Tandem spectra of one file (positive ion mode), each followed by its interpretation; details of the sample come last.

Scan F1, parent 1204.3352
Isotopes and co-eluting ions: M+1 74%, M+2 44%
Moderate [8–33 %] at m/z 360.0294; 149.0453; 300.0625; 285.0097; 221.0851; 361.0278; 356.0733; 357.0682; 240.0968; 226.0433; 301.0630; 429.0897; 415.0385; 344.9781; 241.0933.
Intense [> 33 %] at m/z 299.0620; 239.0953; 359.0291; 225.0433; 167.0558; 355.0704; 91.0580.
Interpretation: Fragments with one fitting formula: 149.0453 C5H9O5+. Formula: undetermined. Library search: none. tR 2.6 min.

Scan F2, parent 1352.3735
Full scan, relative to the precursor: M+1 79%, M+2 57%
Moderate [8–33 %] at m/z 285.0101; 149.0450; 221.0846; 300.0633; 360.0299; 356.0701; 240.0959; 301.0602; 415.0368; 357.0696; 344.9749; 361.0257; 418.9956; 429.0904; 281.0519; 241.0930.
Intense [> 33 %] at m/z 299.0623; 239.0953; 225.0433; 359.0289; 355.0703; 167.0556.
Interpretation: Fragments with one fitting formula: 149.0450 C5H9O5+. Formula: undetermined. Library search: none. tR 2.6 min.

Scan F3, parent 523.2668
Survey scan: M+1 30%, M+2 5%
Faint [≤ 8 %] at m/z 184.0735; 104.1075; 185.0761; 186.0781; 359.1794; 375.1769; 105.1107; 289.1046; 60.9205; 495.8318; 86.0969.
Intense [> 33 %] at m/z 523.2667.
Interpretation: Fragments with one fitting formula: 104.1075 C5H14NO+, 86.0969 C5H12N+. Often a marker: 104.1075 (choline); isomers are possible. Formula: undetermined. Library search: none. tR 2.6 min.

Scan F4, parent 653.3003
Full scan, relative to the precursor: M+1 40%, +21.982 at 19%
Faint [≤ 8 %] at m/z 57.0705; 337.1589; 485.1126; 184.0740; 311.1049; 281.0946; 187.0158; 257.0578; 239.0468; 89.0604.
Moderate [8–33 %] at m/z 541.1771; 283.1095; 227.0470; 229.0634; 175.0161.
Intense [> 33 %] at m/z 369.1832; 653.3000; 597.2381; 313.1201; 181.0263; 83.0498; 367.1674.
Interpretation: Ion formula probably C33H51O9P2+. Estimated probability 0.58. tR 2.7 min.
Peaks: 57.0705 = C4H9+; 83.0498 = C5H7O+; 175.0161 = C6H8O4P+; 181.0263 = C5H10O5P+; 187.0158 = C7H8O4P+; 227.0470 = C10H12O4P+; 229.0634 = C10H14O4P+; 257.0578 = C11H14O5P+; 281.0946 = C14H18O4P+; 311.1049 = C15H20O5P+; 367.1674 = C19H28O5P+; 369.1832 = C19H30O5P+; 541.1771 = C25H35O9P2+ loss of C8H16; 653.3000 = C33H51O9P2+ precursor

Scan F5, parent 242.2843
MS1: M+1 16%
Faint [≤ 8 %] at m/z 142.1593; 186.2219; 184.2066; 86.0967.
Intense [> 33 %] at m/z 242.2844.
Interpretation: [M]+ of C16H36N; best candidate, uncertain: Tetrabutylammonium, CCCC[N+](CCCC)(CCCC)CCCC. Likely class: Organonitrogen compounds. Estimated probability 0.63. tR 2.8 min.
Chance of each structure for C16H36N [M]+: Tetrabutylammonium, CCCC[N+](CCCC)(CCCC)CCCC, p=0.63; not listed, p=0.37
Peaks: 86.0967 = C5H12N+ loss of C11H24; 142.1593 = C9H20N+ loss of C7H16; 184.2066 = C12H26N+ loss of C4H10; 186.2219 = C12H28N+ loss of C4H8; 242.2844 = C16H36N+ precursor

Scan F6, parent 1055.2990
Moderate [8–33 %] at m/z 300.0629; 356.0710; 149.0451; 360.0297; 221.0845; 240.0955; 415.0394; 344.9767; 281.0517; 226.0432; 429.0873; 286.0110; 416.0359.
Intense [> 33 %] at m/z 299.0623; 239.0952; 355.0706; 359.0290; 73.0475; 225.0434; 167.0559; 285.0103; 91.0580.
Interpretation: Fragments with one fitting formula: 149.0451 C5H9O5+. Formula: undetermined. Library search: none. tR 2.8 min.

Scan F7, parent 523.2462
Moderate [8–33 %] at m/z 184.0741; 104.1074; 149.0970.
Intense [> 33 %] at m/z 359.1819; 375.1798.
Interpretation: Ion formula probably C29H40KO6+. This ion alone may not settle the call. The spectrum may be mixed. tR 2.8 min.

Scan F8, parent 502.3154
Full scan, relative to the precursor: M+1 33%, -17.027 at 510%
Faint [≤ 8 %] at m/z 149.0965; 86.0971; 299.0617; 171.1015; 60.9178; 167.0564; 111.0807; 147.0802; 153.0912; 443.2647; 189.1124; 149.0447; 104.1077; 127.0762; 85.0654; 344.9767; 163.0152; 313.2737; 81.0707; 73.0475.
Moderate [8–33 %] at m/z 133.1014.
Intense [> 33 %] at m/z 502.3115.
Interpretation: Fragments with one fitting formula: 149.0965 C10H13O+, 133.1014 C10H13+, 127.0762 C7H11O2+, 111.0807 C7H11O+, 104.1077 C5H14NO+, 86.0971 C5H12N+, 85.0654 C5H9O+, 81.0707 C6H9+. Often a marker: 86.0971 (leucine or isoleucine immonium); isomers are possible. Formula: undetermined. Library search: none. tR 2.8 min.

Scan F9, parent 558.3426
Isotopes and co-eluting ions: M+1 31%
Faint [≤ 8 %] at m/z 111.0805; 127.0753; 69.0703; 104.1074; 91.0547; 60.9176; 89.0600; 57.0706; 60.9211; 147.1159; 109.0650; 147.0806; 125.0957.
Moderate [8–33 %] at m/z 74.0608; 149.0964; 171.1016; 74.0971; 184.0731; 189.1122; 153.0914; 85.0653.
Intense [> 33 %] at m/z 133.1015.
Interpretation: Fragments with one fitting formula: 149.0964 C10H13O+, 133.1015 C10H13+, 111.0805 C7H11O+, 85.0653 C5H9O+, 74.0971 C4H12N+, 74.0608 C3H8NO+. Formula: undetermined. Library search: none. tR 2.8 min.

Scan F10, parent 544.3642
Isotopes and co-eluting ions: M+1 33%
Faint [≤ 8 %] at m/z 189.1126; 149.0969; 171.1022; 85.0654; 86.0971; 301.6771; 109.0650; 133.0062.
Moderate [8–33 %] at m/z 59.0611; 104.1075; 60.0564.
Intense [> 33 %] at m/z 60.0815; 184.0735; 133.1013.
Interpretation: Fragments with one fitting formula: 171.1022 C9H15O3+, 149.0969 C10H13O+, 133.1013 C10H13+, 104.1075 C5H14NO+, 60.0815 C3H10N+, 59.0611 C2H7N2+. Formula: undetermined. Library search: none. tR 2.8 min.

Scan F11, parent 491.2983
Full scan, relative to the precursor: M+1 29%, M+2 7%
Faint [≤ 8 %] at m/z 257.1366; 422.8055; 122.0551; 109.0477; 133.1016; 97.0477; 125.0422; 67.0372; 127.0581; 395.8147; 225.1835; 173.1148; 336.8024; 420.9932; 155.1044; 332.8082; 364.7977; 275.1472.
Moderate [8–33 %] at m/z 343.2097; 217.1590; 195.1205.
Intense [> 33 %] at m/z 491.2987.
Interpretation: Fragments with one fitting formula: 133.1016 C10H13+. Ranked ion formulas (unconfirmed): C32H43O2S+ (52% of fragment height). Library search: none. tR 2.9 min.

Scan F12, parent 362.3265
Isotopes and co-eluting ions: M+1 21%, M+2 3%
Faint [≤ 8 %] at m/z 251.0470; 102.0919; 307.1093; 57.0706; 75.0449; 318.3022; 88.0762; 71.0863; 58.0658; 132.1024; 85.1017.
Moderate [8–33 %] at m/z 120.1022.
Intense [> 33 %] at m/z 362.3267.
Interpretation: Ion C20H44NO4+, likely [M]+ of C20H44NO4; structure open. Likely class: Organonitrogen compounds. Estimated probability 0.90. tR 3.0 min.
Chance of each structure for C20H44NO4 [M]+: CCCCCCCCCCCCOCC(O)C[N+](C)(CCO)CCO, p=0.28; not listed, p=0.72
Peaks: 57.0706 = C4H9+; 58.0658 = C3H8N+; 71.0863 = C5H11+; 75.0449 = C3H7O2+; 85.1017 = C6H13+; 88.0762 = C4H10NO+; 102.0919 = C5H12NO+; 120.1022 = C5H14NO2+; 132.1024 = C6H14NO2+; 318.3022 = C18H40NO3+ loss of C2H4O; 362.3267 = C20H44NO4+ precursor

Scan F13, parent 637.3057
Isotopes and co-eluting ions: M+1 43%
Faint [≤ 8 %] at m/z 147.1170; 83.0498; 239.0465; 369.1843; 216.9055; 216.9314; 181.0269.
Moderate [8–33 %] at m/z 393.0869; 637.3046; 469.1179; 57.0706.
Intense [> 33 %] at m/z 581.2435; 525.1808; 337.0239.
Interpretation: Tentatively CC(C)(C)c1ccc(OP2(=O)OCC3(CO2)COP(=O)(Oc2ccc(C(C)(C)C)cc2C(C)(C)C)OC3)c(C(C)(C)C)c1 or a related isomer (C33H50O8P2, [M+H]+). Likely class: Organic phosphoric acids and derivatives. Estimated probability 0.50. tR 3.0 min.
Chance of each structure for C33H50O8P2 [M+H]+: CC(C)(C)c1ccc(OP2(=O)OCC3(CO2)COP(=O)(Oc2ccc(C(C)(C)C)cc2C(C)(C)C)OC3)c(C(C)(C)C)c1, p=0.46; not listed, p=0.54
Peaks: 57.0706 = C4H9+; 83.0498 = C5H7O+; 147.1170 = C11H15+; 369.1843 = C19H30O5P+; 393.0869 = C15H23O8P2+; 469.1179 = C21H27O8P2+ loss of C12H24; 525.1808 = C25H35O8P2+ loss of C8H16; 581.2435 = C29H43O8P2+ loss of C4H8; 637.3046 = C33H51O8P2+ precursor

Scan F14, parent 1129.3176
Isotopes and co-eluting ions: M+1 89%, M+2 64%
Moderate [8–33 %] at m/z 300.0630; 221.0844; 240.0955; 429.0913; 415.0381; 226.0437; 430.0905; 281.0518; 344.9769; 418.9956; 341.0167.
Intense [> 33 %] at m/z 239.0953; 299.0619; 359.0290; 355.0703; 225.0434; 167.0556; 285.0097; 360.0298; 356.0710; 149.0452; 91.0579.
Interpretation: Fragments with one fitting formula: 149.0452 C5H9O5+. Formula: undetermined. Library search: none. tR 3.0 min.

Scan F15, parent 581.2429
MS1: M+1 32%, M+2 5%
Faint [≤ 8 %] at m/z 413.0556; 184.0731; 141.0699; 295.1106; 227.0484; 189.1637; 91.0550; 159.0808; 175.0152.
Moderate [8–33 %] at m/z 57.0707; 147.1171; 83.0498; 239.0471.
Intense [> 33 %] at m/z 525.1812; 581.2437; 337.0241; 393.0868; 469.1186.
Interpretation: Mass differences fit C4H8 to 525.1812. Fragments with one fitting formula: 147.1171 C11H15+, 83.0498 C5H7O+, 57.0707 C4H9+. Formula: undetermined. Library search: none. tR 3.0 min.

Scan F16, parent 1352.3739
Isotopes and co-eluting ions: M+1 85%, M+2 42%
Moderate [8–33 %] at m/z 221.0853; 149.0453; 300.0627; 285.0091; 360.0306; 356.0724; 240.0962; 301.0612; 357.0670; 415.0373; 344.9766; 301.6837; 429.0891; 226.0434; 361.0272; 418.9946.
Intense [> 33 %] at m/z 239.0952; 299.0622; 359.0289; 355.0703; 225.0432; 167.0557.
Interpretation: Reads as siloxane background ion. Estimated probability 0.95. tR 3.0 min.

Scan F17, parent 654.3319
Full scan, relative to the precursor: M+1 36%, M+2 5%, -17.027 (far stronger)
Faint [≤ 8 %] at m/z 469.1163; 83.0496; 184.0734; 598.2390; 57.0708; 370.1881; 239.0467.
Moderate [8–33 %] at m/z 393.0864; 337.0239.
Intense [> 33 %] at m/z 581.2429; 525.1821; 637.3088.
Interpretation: Ion formula probably C33H54NO8P2+. tR 3.0 min.

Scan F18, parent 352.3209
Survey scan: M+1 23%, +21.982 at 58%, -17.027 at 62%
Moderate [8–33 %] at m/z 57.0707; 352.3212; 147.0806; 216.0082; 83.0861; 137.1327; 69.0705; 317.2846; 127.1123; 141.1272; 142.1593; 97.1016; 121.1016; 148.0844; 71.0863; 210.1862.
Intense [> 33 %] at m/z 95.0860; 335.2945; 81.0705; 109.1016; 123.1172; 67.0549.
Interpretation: A weak lead: FA 22:3, C22H38O2, [M+NH4]+. Estimated probability 0.50. tR 3.0 min.
Peaks: 57.0707 = C4H9+; 67.0549 = C5H7+; 69.0705 = C5H9+; 71.0863 = C5H11+; 81.0705 = C6H9+; 83.0861 = C6H11+; 95.0860 = C7H11+; 97.1016 = C7H13+; 109.1016 = C8H13+; 121.1016 = C9H13+; 123.1172 = C9H15+; 127.1123 = C8H15O+; 137.1327 = C10H17+; 141.1272 = C9H17O+; 147.0806 = C10H11O+; 210.1862 = C13H24NO+ loss of C9H18O; 317.2846 = C22H37O+ loss of H2O + NH3; 352.3212 = C22H42NO2+ precursor

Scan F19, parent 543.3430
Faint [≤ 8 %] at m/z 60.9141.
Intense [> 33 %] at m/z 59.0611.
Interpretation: Ion formula probably C31H47N2O6+. This ion alone may not settle the call. Estimated probability 0.68. tR 3.1 min.
Peaks: 59.0611 = C2H7N2+

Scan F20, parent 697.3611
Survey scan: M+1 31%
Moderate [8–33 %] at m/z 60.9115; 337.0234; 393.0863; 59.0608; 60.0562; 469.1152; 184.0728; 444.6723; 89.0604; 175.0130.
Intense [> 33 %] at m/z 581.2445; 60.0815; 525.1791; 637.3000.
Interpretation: Fragments with one fitting formula: 89.0604 C4H9O2+, 60.0815 C3H10N+, 59.0608 C2H7N2+. Formula: undetermined. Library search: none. tR 3.1 min.

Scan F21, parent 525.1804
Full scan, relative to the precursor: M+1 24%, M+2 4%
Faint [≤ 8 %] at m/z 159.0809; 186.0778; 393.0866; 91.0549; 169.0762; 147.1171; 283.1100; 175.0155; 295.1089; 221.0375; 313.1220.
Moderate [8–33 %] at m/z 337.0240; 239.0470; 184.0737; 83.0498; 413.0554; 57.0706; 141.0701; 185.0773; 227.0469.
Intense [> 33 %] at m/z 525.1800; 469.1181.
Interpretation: Ion C25H35O8P2+, likely [M+H]+ of C25H34O8P2; structure open. Estimated probability 0.80. tR 3.1 min.
Chance of each structure for C25H34O8P2 [M+H]+: CC(C)(C)c1ccc(OP2(=O)OCC3(CO2)COP(=O)(Oc2ccc(C(C)(C)C)cc2)OC3)cc1 (in silico), p=0.09; CC(C)(C)c1ccccc1OP1(=O)OCC2(CO1)COP(=O)(Oc1ccccc1C(C)(C)C)OC2 (in silico), p=0.04; not listed, p=0.87
Peaks: 57.0706 = C4H9+; 83.0498 = C5H7O+; 91.0549 = C7H7+; 141.0701 = C11H9+; 147.1171 = C11H15+; 159.0809 = C11H11O+; 175.0155 = C6H8O4P+; 184.0737 = C9H12O4+•; 227.0469 = C10H12O4P+; 239.0470 = C11H12O4P+; 283.1100 = C14H20O4P+; 337.0240 = C11H15O8P2+ loss of C14H20; 393.0866 = C15H23O8P2+ loss of C10H12; 413.0554 = C17H19O8P2+ loss of C8H16; 469.1181 = C21H27O8P2+ loss of C4H8; 525.1800 = C25H35O8P2+ precursor

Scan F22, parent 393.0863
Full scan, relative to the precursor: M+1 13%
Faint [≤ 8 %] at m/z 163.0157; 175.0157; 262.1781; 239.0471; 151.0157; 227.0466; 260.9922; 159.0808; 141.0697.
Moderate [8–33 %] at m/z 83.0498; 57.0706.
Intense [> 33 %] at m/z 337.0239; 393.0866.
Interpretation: Mass differences fit C4H8 to 337.0239. Fragments with one fitting formula: 83.0498 C5H7O+, 57.0706 C4H9+. Formula: undetermined. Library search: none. tR 3.1 min.

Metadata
Species: Danio rerio
Mass spectrometer: Thermo Q Exactive HF-X Orbitrap
Sample: method: reversed phase C18, positive/negative switching, lipidomics; genotype: tango2 mutant; material: muscle; time: 4 weeks; chromatography: Reversed phase; ACQUITY UPLC BEH C18 (100 x 2.1mm,1.7um)
Project: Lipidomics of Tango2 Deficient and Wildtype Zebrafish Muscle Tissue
